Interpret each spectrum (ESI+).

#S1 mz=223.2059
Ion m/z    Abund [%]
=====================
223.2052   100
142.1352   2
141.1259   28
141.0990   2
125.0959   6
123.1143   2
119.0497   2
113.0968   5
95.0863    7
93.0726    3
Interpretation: C15H27O+; most likely C15H26O as [M+H]+. No structure assigned. It comes off at 343 s.
Candidates for C15H26O [M+H]+, with the chance of each: Bisabolol, CC(C)=CCCC(C)(O)C1CC=C(C)CC1 9%; CC1(C)C=CCC2(C)CC(CO)C(C)(C)C12 5%; not listed 86%
Peak formulas, by exact mass: 95.0863: C7H11+; 113.0968: C7H13O+; 125.0959: C8H13O+; 141.1259: C9H17O+; 223.2052: C15H27O+ precursor

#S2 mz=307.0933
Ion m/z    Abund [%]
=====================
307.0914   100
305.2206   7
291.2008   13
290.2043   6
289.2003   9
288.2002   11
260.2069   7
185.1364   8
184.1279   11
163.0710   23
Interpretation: Ion formula probably C17H16NaO4+. A better scan would help confirm this. It comes off at 350 s.

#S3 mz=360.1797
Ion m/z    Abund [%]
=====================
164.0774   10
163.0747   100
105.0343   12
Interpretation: Tentatively Di(propylene glycol) dibenzoate, CC(COCC(C)OC(=O)c1ccccc1)OC(=O)c1ccccc1 (C20H22O5, [M+NH4]+). Likely class: Benzene and substituted derivatives. It comes off at 368 s.
Candidates for C20H22O5 [M+NH4]+, with the chance of each: Di(propylene glycol) dibenzoate, CC(COCC(C)OC(=O)c1ccccc1)OC(=O)c1ccccc1 63%; 2-(2-benzoyloxypropoxy)propyl benzoate, CC(COC(=O)c1ccccc1)OCC(C)OC(=O)c1ccccc1 14%; 2-(1-benzoyloxypropan-2-yloxy)propyl benzoate, CC(COC(=O)c1ccccc1)OC(C)COC(=O)c1ccccc1 6%; 3-(3-benzoyloxypropoxy)propyl benzoate, O=C(OCCCOCCCOC(=O)c1ccccc1)c1ccccc1 4%; not listed 13%
Peak formulas, by exact mass: 105.0343: C7H5O+; 163.0747: C10H11O2+

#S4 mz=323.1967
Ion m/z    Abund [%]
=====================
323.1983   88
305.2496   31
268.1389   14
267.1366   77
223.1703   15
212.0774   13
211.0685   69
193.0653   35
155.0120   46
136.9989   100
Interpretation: Ion formula probably C15H32O5P+. A better scan would help confirm this. It comes off at 349 s.

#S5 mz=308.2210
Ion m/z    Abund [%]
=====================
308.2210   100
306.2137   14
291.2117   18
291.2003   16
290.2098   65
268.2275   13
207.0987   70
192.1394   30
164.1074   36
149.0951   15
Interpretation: C18H30NO3+; most likely C18H29NO3 as [M+H]+. No structure assigned. It comes off at 342 s.
Candidates for C18H29NO3 [M+H]+, with the chance of each: O=C(O)CC1(CN2CC3(CCCCC3)CC2=O)CCCCC1 29%; COc1ccc(C(O)C(C)NC(=O)CC(C)C(C)(C)C)cc1 4%; not listed 67%
Peak formulas, by exact mass: 149.0951: C10H13O+; 164.1074: C10H14NO+; 192.1394: C12H18NO+; 290.2098: C18H28NO2+; 308.2210: C18H30NO3+ precursor

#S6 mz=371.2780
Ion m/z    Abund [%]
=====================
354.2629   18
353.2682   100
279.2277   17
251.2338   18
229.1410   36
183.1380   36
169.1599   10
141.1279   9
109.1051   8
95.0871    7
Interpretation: Ion formula probably C21H39O5+. It comes off at 359 s.
Peak formulas, by exact mass: 95.0871: C7H11+; 141.1279: C9H17O+; 169.1599: C11H21O+; 183.1380: C11H19O2+; 353.2682: C21H37O4+

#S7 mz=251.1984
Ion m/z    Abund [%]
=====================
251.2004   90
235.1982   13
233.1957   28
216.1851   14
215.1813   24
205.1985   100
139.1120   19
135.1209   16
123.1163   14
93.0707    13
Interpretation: Composition C16H27O2+; not identified further. A better scan would help confirm this. It comes off at 347 s.

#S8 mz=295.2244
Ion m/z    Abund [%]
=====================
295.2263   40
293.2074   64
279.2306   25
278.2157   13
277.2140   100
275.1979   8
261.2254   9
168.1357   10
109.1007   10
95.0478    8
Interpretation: Ion formula probably C18H31O3+. It comes off at 349 s.

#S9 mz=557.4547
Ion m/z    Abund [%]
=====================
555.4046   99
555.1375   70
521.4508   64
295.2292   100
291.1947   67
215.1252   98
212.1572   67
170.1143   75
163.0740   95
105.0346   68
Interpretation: Ion formula probably C36H61O4+. A better scan would help confirm this. Much of the strong signal is not assigned to this ion. It comes off at 357 s.

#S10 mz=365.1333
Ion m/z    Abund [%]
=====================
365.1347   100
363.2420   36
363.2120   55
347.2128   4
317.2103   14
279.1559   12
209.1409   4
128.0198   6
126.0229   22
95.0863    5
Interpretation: Composition C20H22NaO5+; not identified further. Another ion of the same compound would help confirm this. It comes off at 351 s.

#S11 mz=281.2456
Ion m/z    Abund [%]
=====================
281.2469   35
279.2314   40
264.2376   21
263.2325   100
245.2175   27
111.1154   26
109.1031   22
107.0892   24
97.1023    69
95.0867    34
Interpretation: Composition C18H33O2+; not identified further. It comes off at 365 s.

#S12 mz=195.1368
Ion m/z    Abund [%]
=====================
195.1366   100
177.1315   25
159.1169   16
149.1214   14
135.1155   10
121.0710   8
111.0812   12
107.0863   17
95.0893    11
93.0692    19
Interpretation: Composition C12H19O2+; not identified further. It comes off at 361 s.

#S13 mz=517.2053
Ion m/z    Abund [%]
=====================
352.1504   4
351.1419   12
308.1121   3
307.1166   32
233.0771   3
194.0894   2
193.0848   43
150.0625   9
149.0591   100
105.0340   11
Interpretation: Ion formula probably C27H33O10+. Likely class: Benzene and substituted derivatives. A better scan would help confirm this. It comes off at 348 s.
Candidates for C27H32O10 [M+H]+, with the chance of each: O=C(CCCC(=O)OCCOCCOC(=O)c1ccccc1)OCCOCCOC(=O)c1ccccc1 (in silico) 12%; CC(C)(C(=O)OCCOCCOC(=O)c1ccccc1)C(=O)OCCOCCOC(=O)c1ccccc1 (in silico) 3%; not listed 85%
Peak formulas, by exact mass: 105.0340: C7H5O+; 149.0591: C9H9O2+; 193.0848: C11H13O3+; 307.1166: C16H19O6+

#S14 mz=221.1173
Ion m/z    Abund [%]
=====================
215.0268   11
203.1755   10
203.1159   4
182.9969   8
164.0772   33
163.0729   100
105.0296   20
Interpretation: Composition C13H17O3+; not identified further. A better scan would help confirm this. Much of the strong signal is not assigned to this ion. It comes off at 370 s.

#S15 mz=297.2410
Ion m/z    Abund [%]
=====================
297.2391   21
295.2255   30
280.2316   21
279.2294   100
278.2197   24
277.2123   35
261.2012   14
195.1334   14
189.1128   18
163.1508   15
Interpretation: Ion formula probably C18H33O3+. It comes off at 344 s.

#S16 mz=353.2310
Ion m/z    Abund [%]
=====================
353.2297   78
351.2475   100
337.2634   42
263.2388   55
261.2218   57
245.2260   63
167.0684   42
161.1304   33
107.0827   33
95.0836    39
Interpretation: Not annotated. It comes off at 340 s.

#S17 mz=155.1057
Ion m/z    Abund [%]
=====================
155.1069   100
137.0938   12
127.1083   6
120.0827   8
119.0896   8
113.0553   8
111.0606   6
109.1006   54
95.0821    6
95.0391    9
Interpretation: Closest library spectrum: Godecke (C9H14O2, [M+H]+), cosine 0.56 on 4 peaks; too weak to name it. Candidate ion formulas, none certain: C9H15O2+ (23% of fragment height). Losses from the precursor: CH2O2 to 109.1006. It comes off at 344 s.

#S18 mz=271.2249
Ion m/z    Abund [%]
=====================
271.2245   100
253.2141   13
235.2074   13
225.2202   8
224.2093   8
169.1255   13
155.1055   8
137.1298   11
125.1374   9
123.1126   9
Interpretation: Ion formula probably C16H31O3+. It comes off at 360 s.

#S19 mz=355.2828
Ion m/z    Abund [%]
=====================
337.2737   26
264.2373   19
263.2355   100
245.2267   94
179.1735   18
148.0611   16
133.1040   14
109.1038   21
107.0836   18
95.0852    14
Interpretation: Likely the lipid MG 18:2 (C21H38O4, [M+H]+). It comes off at 349 s.
Peak formulas, by exact mass: 95.0852: C7H11+; 245.2267: C18H29+; 263.2355: C18H31O+; 337.2737: C21H37O3+

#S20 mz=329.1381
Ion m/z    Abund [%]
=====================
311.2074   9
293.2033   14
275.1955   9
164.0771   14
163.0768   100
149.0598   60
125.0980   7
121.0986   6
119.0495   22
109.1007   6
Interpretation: Ion formula probably C19H21O5+. A better scan would help confirm this. It comes off at 345 s.
Peak formulas, by exact mass: 109.1007: C8H13+; 119.0495: C8H7O+; 149.0598: C9H9O2+; 163.0768: C10H11O2+

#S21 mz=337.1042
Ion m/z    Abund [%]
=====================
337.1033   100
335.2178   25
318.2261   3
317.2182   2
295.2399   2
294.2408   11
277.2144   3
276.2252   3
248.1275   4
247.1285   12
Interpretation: Ion formula probably C18H18NaO5+. Another ion of the same compound would help confirm this. It comes off at 360 s.

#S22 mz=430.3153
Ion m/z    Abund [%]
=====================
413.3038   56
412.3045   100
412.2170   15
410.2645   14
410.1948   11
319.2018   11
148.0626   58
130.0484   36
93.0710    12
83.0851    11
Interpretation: Losses from the precursor: H2O to 412.3045. By mass alone: 93.0710 C7H9+, 83.0851 C6H11+. It comes off at 338 s.

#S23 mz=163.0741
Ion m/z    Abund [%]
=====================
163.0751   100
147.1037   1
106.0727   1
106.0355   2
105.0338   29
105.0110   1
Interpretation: C10H11O2+; most likely C10H10O2 as [M+H]+. No structure assigned. A better scan would help confirm this. It comes off at 350 s.
Candidates for C10H10O2 [M+H]+, with the chance of each: Allyl benzoate, C=CCOC(=O)c1ccccc1 31%; Benzoylacetone, CC(=O)CC(=O)c1ccccc1 8%; 1-(7-methoxycyclohepta-1,3,4,6-tetraen-1-yl)ethanone, COC1=CC=C=CC=C1C(C)=O 6%; not listed 55%
Peak formulas, by exact mass: 105.0338: C7H5O+; 163.0751: C10H11O2+ precursor

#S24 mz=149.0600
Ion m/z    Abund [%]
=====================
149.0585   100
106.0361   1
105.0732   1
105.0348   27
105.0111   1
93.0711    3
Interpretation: C9H9O2+; most likely C9H8O2 as [M+H]+. No structure assigned. It comes off at 362 s.
Candidates for C9H8O2 [M+H]+, with the chance of each: Cinnamic acid, O=C(O)C=Cc1ccccc1 32%; Vinyl benzoate, C=COC(=O)c1ccccc1 8%; not listed 60%
Peak formulas, by exact mass: 93.0711: C7H9+; 105.0348: C7H5O+; 149.0585: C9H9O2+ precursor

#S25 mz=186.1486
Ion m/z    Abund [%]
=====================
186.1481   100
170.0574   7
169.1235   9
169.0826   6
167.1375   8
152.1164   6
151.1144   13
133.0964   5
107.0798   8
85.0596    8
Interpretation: Composition C10H20NO2+; not identified further. It comes off at 347 s.

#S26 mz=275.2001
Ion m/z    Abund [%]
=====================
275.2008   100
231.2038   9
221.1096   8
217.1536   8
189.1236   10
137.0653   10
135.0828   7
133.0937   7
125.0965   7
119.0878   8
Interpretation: Ion formula probably C16H28NaO2+. Another ion of the same compound would help confirm this. It comes off at 338 s.

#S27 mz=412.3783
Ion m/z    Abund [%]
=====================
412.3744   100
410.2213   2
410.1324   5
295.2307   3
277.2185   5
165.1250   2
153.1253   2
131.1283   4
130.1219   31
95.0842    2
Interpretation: Ion formula probably C25H50NO3+. It comes off at 345 s.
Peak formulas, by exact mass: 95.0842: C7H11+; 130.1219: C7H16NO+; 412.3744: C25H50NO3+ precursor

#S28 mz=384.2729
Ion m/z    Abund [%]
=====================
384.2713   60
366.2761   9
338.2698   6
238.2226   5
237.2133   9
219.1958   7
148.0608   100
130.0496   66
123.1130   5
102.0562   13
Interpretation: C21H38NO5+; most likely C21H37NO5 as [M+H]+. No structure assigned. Likely class: Carboxylic acids and derivatives. It comes off at 362 s.
Peak formulas, by exact mass: 102.0562: C4H8NO2+; 130.0496: C5H8NO3+; 148.0608: C5H10NO4+; 219.1958: C12H27O3+; 338.2698: C20H36NO3+; 384.2713: C21H38NO5+ precursor

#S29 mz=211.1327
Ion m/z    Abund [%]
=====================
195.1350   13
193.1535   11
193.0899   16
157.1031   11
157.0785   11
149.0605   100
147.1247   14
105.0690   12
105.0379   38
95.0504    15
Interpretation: Losses from the precursor: 3 H2O to 157.1031. By mass alone: 147.1247 C5H15N4O+. It comes off at 341 s.

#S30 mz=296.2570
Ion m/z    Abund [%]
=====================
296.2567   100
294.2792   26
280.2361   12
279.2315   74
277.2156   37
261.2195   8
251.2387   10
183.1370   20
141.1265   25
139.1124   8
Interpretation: Ion formula probably C18H34NO2+. It comes off at 352 s.
Peak formulas, by exact mass: 139.1124: C9H15O+; 141.1265: C9H17O+; 183.1370: C11H19O2+; 251.2387: C17H31O+; 261.2195: C18H29O+; 279.2315: C18H31O2+; 296.2567: C18H34NO2+ precursor

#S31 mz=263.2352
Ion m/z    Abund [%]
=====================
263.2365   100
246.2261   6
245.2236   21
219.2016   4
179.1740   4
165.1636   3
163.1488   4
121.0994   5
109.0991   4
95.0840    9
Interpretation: Ion formula probably C18H31O+. It comes off at 370 s.

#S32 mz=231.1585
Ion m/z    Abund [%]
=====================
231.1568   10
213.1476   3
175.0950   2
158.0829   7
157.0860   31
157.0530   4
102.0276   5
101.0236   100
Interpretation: Likely Dibutyl succinate, CCCCOC(=O)CCC(=O)OCCCC (C12H22O4, [M+H]+). Likely class: Fatty Acyls. It comes off at 339 s.
Candidates for C12H22O4 [M+H]+, with the chance of each: Dibutyl succinate, CCCCOC(=O)CCC(=O)OCCCC 81%; not listed 19%
Peak formulas, by exact mass: 101.0236: C4H5O3+; 157.0860: C8H13O3+; 231.1568: C12H23O4+ precursor

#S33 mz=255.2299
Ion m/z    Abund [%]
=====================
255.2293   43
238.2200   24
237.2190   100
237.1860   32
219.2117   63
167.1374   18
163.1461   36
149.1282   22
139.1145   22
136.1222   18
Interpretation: Ion formula probably C16H31O2+. It comes off at 348 s.

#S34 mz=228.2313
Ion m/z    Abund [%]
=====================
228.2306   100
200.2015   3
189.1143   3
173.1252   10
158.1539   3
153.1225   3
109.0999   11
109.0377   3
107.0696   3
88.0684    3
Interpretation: Losses from the precursor: C2H4 to 200.2015. It comes off at 358 s.

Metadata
Species: Homo sapiens
Acquired on: maXis
Method: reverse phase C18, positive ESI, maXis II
Treatment: decomposition of donor body outdoors
Material: skin swab
Clinical group: deceased
Extract: 80% methanol
Project: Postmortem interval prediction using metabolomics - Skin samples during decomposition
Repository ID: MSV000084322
